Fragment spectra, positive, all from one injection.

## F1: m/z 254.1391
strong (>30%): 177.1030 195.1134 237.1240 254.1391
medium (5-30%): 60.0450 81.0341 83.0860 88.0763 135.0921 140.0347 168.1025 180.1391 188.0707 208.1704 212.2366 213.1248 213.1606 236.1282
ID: Composition C13H20NO4+; not identified further. Retention 12.8 min.

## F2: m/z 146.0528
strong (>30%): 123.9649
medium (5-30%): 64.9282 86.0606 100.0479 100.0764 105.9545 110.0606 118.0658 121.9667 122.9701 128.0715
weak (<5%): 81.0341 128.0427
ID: Tentative composition C6H9O4+. What was isolated is the M+1 isotope of that ion. Retention 12.8 min.

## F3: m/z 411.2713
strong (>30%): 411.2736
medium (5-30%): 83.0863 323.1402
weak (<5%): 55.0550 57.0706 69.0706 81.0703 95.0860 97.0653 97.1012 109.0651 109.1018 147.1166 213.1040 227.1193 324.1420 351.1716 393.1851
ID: Small ions: 109.1018 C8H13+, 109.0651 C7H9O+, 97.1012 C7H13+, 97.0653 C6H9O+, 95.0860 C7H11+, 83.0863 C6H11+, 81.0703 C6H9+, 69.0706 C5H9+, 57.0706 C4H9+, 55.0550 C4H7+. Retention 12.8 min.

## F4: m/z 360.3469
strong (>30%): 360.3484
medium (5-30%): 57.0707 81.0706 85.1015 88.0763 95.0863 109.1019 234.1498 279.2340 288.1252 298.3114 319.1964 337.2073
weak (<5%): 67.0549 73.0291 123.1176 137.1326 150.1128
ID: Candidate ion formulas, none certain: C21H46NO3+ (70% of fragment height). Assuming C21H46NO3+: assigned ions: 298.3114 C19H40NO+, 150.1128 C6H16NO3+, 137.1326 C10H17+, 123.1176 C9H15+, 109.1019 C8H13+, 95.0863 C7H11+, 88.0763 C4H10NO+, 85.1015 C6H13+, 81.0706 C6H9+, 73.0291 C3H5O2+, 67.0549 C5H7+, 57.0707 C4H9+. Retention 12.8 min.

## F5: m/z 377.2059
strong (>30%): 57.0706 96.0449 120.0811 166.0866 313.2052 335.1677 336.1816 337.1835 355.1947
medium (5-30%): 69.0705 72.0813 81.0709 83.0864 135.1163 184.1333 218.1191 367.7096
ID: Small ions: 120.0811 C8H10N+, 96.0449 C5H6NO+, 83.0864 C6H11+, 72.0813 C4H10N+, 69.0705 C5H9+, 57.0706 C4H9+. Possible markers: 120.0811 (phenylalanine immonium). Retention 12.8 min.

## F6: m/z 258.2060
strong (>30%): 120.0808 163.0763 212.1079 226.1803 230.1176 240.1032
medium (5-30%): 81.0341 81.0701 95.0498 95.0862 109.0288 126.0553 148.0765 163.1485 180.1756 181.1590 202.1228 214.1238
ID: Mass differences fit CH4O to 226.1803. Small ions: 95.0862 C7H11+, 81.0701 C6H9+. Retention 12.8 min.

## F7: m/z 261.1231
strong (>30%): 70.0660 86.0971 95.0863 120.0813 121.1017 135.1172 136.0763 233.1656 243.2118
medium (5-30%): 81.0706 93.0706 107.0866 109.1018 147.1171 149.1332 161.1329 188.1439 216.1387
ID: Candidate ion formulas, none certain: C14H17N2O3+ (81% of fragment height). Assuming C14H17N2O3+: main product ions: 161.1329 C12H17+, 149.1332 C11H17+, 147.1171 C11H15+, 136.0763 C8H10NO+, 135.1172 C10H15+, 121.1017 C9H13+, 120.0813 C8H10N+, 109.1018 C8H13+, 107.0866 C8H11+, 95.0863 C7H11+, 93.0706 C7H9+, 86.0971 C5H12N+, 81.0706 C6H9+, 70.0660 C4H8N+. Retention 12.8 min.

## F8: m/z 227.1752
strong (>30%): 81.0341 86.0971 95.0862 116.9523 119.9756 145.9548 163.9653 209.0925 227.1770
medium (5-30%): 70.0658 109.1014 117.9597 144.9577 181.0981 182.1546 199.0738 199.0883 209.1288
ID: Tentative composition C12H23N2O2+. Retention 12.8 min.

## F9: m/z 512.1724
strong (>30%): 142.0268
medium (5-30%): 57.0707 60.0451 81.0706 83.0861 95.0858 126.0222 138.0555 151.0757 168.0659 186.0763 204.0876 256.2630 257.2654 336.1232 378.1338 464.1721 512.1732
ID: Small ions: 138.0555 C7H8NO2+, 95.0858 C7H11+, 83.0861 C6H11+, 81.0706 C6H9+, 60.0451 C2H6NO+, 57.0707 C4H9+. Retention 12.7 min.

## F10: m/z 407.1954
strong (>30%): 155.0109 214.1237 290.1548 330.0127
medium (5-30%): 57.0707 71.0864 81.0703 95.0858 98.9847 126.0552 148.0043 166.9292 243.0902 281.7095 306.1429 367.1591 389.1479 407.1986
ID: Small ions: 126.0552 C6H8NO2+, 95.0858 C7H11+, 81.0703 C6H9+, 71.0864 C5H11+, 57.0707 C4H9+. Retention 12.8 min.

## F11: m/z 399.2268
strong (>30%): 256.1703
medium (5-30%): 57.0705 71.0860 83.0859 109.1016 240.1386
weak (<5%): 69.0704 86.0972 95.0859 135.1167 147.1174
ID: Candidate ion formulas, none certain: C23H31N2O4+ (81% of fragment height). Small ions: 109.1016 C8H13+, 83.0859 C6H11+, 71.0860 C5H11+, 57.0705 C4H9+. Retention 12.7 min.

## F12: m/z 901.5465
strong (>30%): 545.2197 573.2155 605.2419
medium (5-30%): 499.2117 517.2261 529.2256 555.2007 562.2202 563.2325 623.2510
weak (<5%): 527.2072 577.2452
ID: Ion C55H73N4O7+, likely [M+H]+ of C55H72N4O7; structure open. (p = 0.83). Retention 12.8 min.
Structure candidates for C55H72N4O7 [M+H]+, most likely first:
- C=Cc1c(C)c2cc3nc(c4c5[nH]c(cc6nc(cc1[nH]2)C(C=O)=C6CC)c(C)c5C(=O)C4(O)C(=O)OC)C(CCC(=O)OCC=C(C)CCCC(C)CCCC(C)CCCC(C)C)C3C: 0.30
- none of these: 0.70
Peak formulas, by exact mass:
- 545.2197 C33H29N4O4+
- 563.2325 C33H31N4O5+
- 573.2155 C34H29N4O5+
- 577.2452 C34H33N4O5+
- 605.2419 C35H33N4O6+
- 623.2510 C35H35N4O7+

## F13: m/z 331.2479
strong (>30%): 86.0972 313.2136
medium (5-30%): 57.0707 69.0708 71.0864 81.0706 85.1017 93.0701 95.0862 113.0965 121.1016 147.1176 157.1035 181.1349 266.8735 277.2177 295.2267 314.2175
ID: Mass differences fit 3 H2O to 277.2177. Small ions: 147.1176 C11H15+, 121.1016 C9H13+, 113.0965 C7H13O+, 95.0862 C7H11+, 93.0701 C7H9+, 86.0972 C5H12N+, 85.1017 C6H13+, 81.0706 C6H9+, 71.0864 C5H11+, 57.0707 C4H9+. Possible markers: 86.0972 (leucine or isoleucine immonium). Retention 12.8 min.

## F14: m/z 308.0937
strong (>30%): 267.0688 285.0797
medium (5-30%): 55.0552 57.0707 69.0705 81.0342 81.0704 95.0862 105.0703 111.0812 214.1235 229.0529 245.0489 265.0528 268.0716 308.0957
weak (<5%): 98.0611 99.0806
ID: Small ions: 111.0812 C7H11O+, 105.0703 C8H9+, 95.0862 C7H11+, 81.0704 C6H9+, 81.0342 C5H5O+, 69.0705 C5H9+, 57.0707 C4H9+. Retention 12.8 min.

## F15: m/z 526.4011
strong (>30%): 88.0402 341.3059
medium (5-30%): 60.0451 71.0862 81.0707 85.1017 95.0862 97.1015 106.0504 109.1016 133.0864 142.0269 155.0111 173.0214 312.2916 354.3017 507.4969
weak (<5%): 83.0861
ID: Candidate ion formulas, none certain: C30H57NO4P+ (82% of fragment height). Small ions: 133.0864 C6H13O3+, 109.1016 C8H13+, 106.0504 C3H8NO3+, 97.1015 C7H13+, 95.0862 C7H11+, 88.0402 C3H6NO2+, 85.1017 C6H13+, 81.0707 C6H9+, 71.0862 C5H11+, 60.0451 C2H6NO+. Retention 12.8 min.

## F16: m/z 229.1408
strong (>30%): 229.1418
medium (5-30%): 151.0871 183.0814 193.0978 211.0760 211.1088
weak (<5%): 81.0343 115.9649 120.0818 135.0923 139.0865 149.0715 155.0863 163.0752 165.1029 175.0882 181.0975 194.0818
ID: No annotation. Retention 12.8 min.

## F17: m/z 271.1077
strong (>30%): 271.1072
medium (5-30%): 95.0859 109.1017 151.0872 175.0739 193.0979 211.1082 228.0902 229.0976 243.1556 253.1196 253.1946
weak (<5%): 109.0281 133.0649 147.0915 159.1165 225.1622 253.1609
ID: Mass differences fit C2H2O to 229.0976. Small ions: 151.0872 C8H11N2O+, 109.1017 C8H13+, 95.0859 C7H11+. Retention 12.8 min.

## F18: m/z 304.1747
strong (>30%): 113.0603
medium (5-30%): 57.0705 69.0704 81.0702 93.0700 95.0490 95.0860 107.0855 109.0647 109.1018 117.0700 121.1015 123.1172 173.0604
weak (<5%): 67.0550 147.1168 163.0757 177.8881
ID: Tentative composition C14H26NO6+. A better scan would help confirm this. (p = 0.76). Retention 12.8 min.
Peak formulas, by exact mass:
- 57.0705 C4H9+
- 67.0550 C5H7+
- 69.0704 C5H9+
- 81.0702 C6H9+
- 93.0700 C7H9+
- 95.0490 C6H7O+
- 95.0860 C7H11+
- 107.0855 C8H11+
- 109.0647 C7H9O+
- 109.1018 C8H13+
- 113.0603 C6H9O2+
- 117.0700 C9H9+
- 121.1015 C9H13+
- 123.1172 C9H15+
- 147.1168 C11H15+
- 163.0757 C10H11O2+
- 173.0604 C11H9O2+

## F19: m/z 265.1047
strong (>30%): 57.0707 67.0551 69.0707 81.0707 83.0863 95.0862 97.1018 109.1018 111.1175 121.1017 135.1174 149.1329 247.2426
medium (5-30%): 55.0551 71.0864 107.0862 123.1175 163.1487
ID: Candidate ion formulas, none certain: C18H17S+ (83% of fragment height). Small ions: 135.1174 C10H15+, 123.1175 C9H15+, 121.1017 C9H13+, 111.1175 C8H15+, 109.1018 C8H13+, 107.0862 C8H11+, 97.1018 C7H13+, 95.0862 C7H11+, 83.0863 C6H11+, 81.0707 C6H9+, 71.0864 C5H11+, 69.0707 C5H9+, 67.0551 C5H7+, 57.0707 C4H9+, 55.0551 C4H7+. Retention 12.8 min.

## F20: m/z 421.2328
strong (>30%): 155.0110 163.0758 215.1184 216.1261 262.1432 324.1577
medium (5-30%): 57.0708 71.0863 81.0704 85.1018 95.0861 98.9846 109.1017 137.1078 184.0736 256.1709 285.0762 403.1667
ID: Composition C22H33N2O6+; not identified further. This ion alone may not settle the call. (p = 0.91). Retention 12.8 min.
Peak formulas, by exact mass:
- 57.0708 C4H9+
- 71.0863 C5H11+
- 81.0704 C6H9+
- 85.1018 C6H13+
- 95.0861 C7H11+
- 109.1017 C8H13+
- 137.1078 C8H13N2+
- 163.0758 C10H11O2+
- 184.0736 C9H12O4+•
- 215.1184 C13H15N2O+
- 216.1261 C13H16N2O+•
- 256.1709 C17H22NO+
- 324.1577 C17H24O6+•

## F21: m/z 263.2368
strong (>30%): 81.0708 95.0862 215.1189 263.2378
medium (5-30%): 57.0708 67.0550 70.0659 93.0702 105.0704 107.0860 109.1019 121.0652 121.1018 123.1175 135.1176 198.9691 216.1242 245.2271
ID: Mass differences fit H2O to 245.2271. Small ions: 135.1176 C10H15+, 123.1175 C9H15+, 121.1018 C9H13+, 121.0652 C8H9O+, 109.1019 C8H13+, 107.0860 C8H11+, 105.0704 C8H9+, 95.0862 C7H11+, 93.0702 C7H9+, 81.0708 C6H9+, 67.0550 C5H7+. Retention 12.8 min.

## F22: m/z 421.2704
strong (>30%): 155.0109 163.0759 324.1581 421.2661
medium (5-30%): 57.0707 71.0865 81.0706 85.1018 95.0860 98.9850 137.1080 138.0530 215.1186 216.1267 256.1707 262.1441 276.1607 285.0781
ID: Small ions: 137.1080 C8H13N2+, 95.0860 C7H11+, 85.1018 C6H13+, 81.0706 C6H9+, 57.0707 C4H9+. Retention 12.8 min.

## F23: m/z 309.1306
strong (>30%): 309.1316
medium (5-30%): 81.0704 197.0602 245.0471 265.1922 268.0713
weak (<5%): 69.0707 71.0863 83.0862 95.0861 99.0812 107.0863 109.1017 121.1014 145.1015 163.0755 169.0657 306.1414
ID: Tentative composition C14H22NaO6+. This ion alone may not settle the call. (p = 0.76). Retention 12.8 min.
Peak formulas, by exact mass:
- 69.0707 C5H9+
- 71.0863 C5H11+
- 81.0704 C6H9+
- 83.0862 C6H11+
- 95.0861 C7H11+
- 99.0812 C6H11O+
- 107.0863 C8H11+
- 109.1017 C8H13+
- 121.1014 C9H13+
- 145.1015 C11H13+
- 163.0755 C10H11O2+
- 169.0657 C12H9O+
- 309.1316 precursor

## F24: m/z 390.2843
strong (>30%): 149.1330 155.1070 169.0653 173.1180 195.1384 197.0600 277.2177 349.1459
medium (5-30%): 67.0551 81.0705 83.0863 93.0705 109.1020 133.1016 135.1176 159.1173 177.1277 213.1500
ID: Ion C20H40NO6+, likely [M+NH4]+ of C20H36O6; structure open. (p = 0.84). Retention 12.8 min.
Peak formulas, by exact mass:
- 67.0551 C5H7+
- 81.0705 C6H9+
- 83.0863 C6H11+
- 93.0705 C7H9+
- 109.1020 C8H13+
- 133.1016 C10H13+
- 135.1176 C10H15+
- 149.1330 C11H17+
- 155.1070 C9H15O2+
- 159.1173 C12H15+
- 169.0653 C12H9O+
- 173.1180 C9H17O3+
- 177.1277 C12H17O+
- 195.1384 C12H19O2+
- 213.1500 C12H21O3+
- 277.2177 C18H29O2+

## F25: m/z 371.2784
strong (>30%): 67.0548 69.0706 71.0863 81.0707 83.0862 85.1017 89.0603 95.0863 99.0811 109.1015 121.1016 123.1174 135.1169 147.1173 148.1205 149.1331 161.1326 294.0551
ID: Ion C21H39O5+, likely [M+H]+ of C21H38O5; structure open. (p = 0.84). Retention 12.8 min.
Peak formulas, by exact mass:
- 67.0548 C5H7+
- 69.0706 C5H9+
- 71.0863 C5H11+
- 81.0707 C6H9+
- 83.0862 C6H11+
- 85.1017 C6H13+
- 95.0863 C7H11+
- 99.0811 C6H11O+
- 109.1015 C8H13+
- 121.1016 C9H13+
- 123.1174 C9H15+
- 135.1169 C10H15+
- 147.1173 C11H15+
- 149.1331 C11H17+
- 161.1326 C12H17+

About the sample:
Source given for the study: cereal vinegar sediment (food)
Instrument: Q Exactive HF-X
Extract: 80% methanol
Method: positive mode, HSS T3, Q Exactive HF-X
Material: cereal vinegar sediment
Data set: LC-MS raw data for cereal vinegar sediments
